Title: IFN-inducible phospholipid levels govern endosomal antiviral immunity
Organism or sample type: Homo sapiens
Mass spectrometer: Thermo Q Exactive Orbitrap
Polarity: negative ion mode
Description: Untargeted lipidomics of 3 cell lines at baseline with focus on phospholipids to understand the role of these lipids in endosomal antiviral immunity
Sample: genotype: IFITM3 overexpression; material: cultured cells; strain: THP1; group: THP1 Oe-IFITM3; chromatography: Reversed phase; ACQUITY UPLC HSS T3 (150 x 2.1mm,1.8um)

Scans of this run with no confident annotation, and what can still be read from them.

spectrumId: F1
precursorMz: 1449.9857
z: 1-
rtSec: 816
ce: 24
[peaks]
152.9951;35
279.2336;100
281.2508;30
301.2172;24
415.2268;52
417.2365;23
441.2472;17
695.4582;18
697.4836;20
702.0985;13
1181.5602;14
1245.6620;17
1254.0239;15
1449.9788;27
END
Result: Tentative composition C81H143O17P2-.
Assigned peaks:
  279.2336 C18H31O2-
  301.2172 C20H29O2-
  415.2268 C21H36O6P-
  1449.9788 C81H143O17P2- precursor

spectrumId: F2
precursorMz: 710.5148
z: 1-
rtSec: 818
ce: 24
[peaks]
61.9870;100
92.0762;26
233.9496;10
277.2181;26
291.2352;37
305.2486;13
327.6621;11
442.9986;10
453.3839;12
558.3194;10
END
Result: Composition C40H73NO7P-; not identified further. This scan alone may not settle the call.

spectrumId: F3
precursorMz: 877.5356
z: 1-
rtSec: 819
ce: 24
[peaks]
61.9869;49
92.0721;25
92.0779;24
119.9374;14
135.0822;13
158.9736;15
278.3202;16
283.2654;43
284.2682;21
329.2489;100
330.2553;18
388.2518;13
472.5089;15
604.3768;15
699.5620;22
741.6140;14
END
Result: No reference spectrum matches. No formula scored well.
